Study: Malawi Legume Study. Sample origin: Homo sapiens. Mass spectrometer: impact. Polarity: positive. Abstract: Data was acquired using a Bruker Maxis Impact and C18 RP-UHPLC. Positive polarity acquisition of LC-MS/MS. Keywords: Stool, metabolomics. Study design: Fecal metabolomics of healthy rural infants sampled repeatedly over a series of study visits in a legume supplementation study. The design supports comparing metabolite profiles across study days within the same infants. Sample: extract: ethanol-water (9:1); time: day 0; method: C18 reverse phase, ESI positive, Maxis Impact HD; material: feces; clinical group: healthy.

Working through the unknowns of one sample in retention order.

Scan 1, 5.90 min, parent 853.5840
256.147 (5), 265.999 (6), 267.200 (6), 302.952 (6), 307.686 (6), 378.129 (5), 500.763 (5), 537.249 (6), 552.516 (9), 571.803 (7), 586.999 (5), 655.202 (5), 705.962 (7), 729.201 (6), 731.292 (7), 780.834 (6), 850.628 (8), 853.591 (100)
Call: Best ion formula, uncertain: C42H86NaO15+. Another ion of the same compound would help confirm this.

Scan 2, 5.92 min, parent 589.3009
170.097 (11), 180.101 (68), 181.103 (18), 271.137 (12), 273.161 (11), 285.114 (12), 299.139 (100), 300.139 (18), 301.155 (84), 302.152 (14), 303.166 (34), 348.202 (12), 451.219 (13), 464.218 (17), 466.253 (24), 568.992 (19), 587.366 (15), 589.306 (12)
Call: Best ion formula, uncertain: C33H41N4O6+. Class: Tetrapyrroles and derivatives. Confidence 0.54.
Peak formulas, by exact mass: 170.097 C12H12N+; 180.101 C10H14NO2+; 271.137 C11H19N4O4+; 273.161 C16H21N2O2+; 299.139 C17H19N2O3+; 301.155 C17H21N2O3+; 303.166 C12H23N4O5+; 451.219 C26H31N2O5+; 589.306 C33H41N4O6+ precursor

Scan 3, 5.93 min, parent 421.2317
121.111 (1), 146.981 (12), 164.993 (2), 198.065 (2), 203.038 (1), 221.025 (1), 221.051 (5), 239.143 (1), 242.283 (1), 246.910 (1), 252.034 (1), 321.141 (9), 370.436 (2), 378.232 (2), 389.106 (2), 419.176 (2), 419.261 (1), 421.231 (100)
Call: Tentatively Tri(butoxyethyl)phosphate, CCCCOCCOP(=O)(OCCOCCCC)OCCOCCCC (C18H39O7P, [M+Na]+).

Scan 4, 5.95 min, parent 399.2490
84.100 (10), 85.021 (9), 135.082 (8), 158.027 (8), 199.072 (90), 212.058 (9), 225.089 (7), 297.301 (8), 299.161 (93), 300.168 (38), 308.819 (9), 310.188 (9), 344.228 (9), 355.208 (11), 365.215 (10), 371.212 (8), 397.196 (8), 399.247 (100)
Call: [M+H]+ of C18H39O7P; a weak lead is Tri(butoxyethyl)phosphate, CCCCOCCOP(=O)(OCCOCCCC)OCCOCCCC or something close to it. Confidence 0.56.
Peak formulas, by exact mass: 199.072 C6H16O5P+; 225.089 C8H18O5P+; 299.161 C12H28O6P+; 399.247 C18H40O7P+ precursor
Chance of each structure for C18H39O7P [M+H]+: Tri(butoxyethyl)phosphate, CCCCOC(C)OP(=O)(OC(C)OCCCC)OC(C)OCCCC, p=60%; tris[1-(2-methylpropoxy)ethyl] phosphate, CC(C)COC(C)OP(=O)(OC(C)OCC(C)C)OC(C)OCC(C)C, p=5%; not listed, p=35%

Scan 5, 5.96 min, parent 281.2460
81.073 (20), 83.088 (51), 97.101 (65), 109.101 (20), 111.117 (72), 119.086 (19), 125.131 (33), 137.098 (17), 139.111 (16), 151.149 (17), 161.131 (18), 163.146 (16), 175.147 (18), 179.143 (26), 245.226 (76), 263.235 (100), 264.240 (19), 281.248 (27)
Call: C18H33O2+; most likely C18H32O2 as [M+H]+. No structure assigned. Confidence 0.83.
Peak formulas, by exact mass: 97.101 C7H13+; 109.101 C8H13+; 111.117 C8H15+; 119.086 C9H11+; 139.111 C9H15O+; 151.149 C11H19+; 179.143 C12H19O+; 245.226 C18H29+; 263.235 C18H31O+; 281.248 C18H33O2+ precursor

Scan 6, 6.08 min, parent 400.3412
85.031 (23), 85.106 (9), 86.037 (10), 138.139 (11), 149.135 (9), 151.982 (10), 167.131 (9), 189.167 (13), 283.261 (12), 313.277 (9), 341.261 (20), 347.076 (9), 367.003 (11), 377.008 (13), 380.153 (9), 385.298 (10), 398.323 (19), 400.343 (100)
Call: Best ion formula, uncertain: C23H46NO4+.

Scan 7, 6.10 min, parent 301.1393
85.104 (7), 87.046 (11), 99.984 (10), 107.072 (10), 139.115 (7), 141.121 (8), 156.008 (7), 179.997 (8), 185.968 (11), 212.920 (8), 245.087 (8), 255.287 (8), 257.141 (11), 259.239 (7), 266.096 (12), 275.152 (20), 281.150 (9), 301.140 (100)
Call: Best ion formula, uncertain: C16H22NaO4+. A better scan would help confirm this.

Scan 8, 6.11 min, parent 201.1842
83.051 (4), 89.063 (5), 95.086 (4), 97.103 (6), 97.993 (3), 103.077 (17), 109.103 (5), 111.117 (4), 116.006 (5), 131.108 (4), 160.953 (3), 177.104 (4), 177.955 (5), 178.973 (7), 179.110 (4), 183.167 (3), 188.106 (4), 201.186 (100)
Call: Best ion formula, uncertain: C12H25O2+. A better scan would help confirm this.

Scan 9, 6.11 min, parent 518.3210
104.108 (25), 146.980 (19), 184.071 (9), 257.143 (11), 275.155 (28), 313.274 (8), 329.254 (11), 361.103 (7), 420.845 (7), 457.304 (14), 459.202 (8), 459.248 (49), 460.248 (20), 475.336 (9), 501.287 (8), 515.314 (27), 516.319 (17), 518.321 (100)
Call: Probably LPC 16:0, C24H50NO7P, as [M+Na]+. Confidence 0.76.
Peak formulas, by exact mass: 104.108 C5H14NO+; 313.274 C19H37O3+; 457.304 C23H47NaO5P+; 459.248 C21H41NaO7P+; 518.321 C24H50NNaO7P+ precursor

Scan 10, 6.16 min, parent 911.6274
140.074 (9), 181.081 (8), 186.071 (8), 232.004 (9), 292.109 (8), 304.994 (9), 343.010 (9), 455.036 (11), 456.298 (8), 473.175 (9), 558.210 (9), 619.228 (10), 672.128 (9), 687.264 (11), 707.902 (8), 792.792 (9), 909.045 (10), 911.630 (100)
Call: Best ion formula, uncertain: C45H92NaO16+. Another ion of the same compound would help confirm this.

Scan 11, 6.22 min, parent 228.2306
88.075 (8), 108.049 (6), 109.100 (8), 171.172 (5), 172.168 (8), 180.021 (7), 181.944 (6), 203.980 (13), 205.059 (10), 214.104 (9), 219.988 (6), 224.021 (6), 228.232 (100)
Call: Ion formula C14H30NO+; adduct and structure open. A better scan would help confirm this.

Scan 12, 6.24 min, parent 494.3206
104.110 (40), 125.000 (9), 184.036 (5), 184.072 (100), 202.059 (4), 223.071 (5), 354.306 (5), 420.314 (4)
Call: A weak lead: LPC 16:1, C24H48NO7P, [M+H]+. Confidence 0.66.
Peak formulas, by exact mass: 125.000 C2H6O4P+; 184.036 C4H11NO5P+; 184.072 C5H15NO4P+; 223.071 C8H16O5P+

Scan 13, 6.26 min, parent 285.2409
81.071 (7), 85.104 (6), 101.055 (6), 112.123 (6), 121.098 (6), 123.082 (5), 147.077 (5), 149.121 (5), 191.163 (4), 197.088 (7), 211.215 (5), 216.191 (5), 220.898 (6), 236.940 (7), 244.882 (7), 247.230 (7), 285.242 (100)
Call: Best ion formula, uncertain: C17H33O3+. A better scan would help confirm this.

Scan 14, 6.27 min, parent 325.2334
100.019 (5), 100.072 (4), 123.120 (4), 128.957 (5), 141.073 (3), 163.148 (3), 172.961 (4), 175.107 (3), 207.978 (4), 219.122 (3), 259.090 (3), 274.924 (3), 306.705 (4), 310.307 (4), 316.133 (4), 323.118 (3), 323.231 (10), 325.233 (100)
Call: Ion formula C17H34NaO4+; adduct and structure open. Another ion of the same compound would help confirm this.

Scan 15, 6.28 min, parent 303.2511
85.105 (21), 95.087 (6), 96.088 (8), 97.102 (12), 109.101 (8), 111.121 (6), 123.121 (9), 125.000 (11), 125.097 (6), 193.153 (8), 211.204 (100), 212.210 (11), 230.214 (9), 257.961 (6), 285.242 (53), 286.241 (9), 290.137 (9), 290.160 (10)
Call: A weak lead: MG 14:0, C17H34O4, [M+H]+. A better scan would help confirm this. Confidence 0.51.
Peak formulas, by exact mass: 97.102 C7H13+; 109.101 C8H13+; 125.097 C8H13O+; 211.204 C14H27O+; 285.242 C17H33O3+

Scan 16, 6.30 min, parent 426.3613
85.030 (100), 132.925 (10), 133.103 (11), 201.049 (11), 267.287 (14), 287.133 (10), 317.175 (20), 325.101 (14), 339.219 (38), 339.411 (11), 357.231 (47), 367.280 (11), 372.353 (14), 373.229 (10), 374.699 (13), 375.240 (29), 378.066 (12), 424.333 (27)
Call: Ion formula C25H48NO4+; adduct and structure open. A better scan would help confirm this. Much of the strong signal is not assigned to this ion.

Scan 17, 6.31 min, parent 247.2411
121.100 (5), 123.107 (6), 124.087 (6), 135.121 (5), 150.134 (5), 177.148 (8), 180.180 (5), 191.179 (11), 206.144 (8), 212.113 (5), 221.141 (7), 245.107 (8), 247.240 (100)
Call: Ion formula C18H31+; adduct and structure open. A better scan would help confirm this.

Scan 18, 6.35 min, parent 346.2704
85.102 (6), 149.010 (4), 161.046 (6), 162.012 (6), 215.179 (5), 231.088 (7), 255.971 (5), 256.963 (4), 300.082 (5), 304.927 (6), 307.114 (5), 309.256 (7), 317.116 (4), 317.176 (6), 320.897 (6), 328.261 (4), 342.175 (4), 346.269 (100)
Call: Ion formula C20H37NNaO2+; adduct and structure open. Another ion of the same compound would help confirm this.

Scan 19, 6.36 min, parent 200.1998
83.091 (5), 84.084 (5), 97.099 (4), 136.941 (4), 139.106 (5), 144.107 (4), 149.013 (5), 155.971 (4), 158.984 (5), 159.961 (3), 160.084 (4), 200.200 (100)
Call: Ion formula C12H26NO+; adduct and structure open. A better scan would help confirm this.

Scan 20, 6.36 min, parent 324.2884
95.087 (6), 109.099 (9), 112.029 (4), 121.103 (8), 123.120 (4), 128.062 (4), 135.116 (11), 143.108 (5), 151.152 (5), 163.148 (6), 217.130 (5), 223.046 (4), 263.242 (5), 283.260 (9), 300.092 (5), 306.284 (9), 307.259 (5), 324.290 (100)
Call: Best ion formula, uncertain: C20H38NO2+.

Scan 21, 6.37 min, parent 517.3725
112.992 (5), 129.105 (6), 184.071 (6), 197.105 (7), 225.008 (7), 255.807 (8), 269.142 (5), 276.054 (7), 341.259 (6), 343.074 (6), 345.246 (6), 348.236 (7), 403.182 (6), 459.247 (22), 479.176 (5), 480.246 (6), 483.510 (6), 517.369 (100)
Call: Best ion formula, uncertain: C26H54NaO8+. Another ion of the same compound would help confirm this.

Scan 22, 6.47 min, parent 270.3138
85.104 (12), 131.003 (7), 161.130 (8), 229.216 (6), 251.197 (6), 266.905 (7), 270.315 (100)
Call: Best ion formula, uncertain: C18H40N+. A better scan would help confirm this.

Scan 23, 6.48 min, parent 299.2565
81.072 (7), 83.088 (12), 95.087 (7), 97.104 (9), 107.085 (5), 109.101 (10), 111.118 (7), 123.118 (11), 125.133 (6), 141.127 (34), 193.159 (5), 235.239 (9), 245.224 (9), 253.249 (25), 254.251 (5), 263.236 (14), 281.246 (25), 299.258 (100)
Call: C18H35O3+; most likely C18H34O3 as [M+H]+. No structure assigned. Confidence 0.86.
Peak formulas, by exact mass: 107.085 C8H11+; 109.101 C8H13+; 123.118 C9H15+; 125.133 C9H17+; 141.127 C9H17O+; 245.224 C18H29+; 263.236 C18H31O+; 281.246 C18H33O2+; 299.258 C18H35O3+ precursor
Chance of each structure for C18H34O3 [M+H]+: 10-Oxooctadecanoic acid, CCCCCCCCC(=O)CCCCCCCCC(=O)O, p=26%; FA 18:1+1O, CCCCCCCCC1OC1CCCCCCCC(=O)O, p=5%; not listed, p=69%

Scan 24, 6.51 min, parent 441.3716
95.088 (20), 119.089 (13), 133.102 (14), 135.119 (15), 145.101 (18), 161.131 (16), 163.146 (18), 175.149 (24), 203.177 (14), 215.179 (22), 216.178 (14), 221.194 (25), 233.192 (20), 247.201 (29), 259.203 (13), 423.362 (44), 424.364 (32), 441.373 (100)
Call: Ion formula C30H49O2+; adduct and structure open.

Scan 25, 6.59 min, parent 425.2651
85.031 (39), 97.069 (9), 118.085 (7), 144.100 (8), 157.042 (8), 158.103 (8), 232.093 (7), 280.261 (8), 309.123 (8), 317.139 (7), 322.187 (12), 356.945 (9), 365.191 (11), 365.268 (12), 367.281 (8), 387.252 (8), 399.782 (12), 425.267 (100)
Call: Best ion formula, uncertain: C27H37O4+. A better scan would help confirm this.
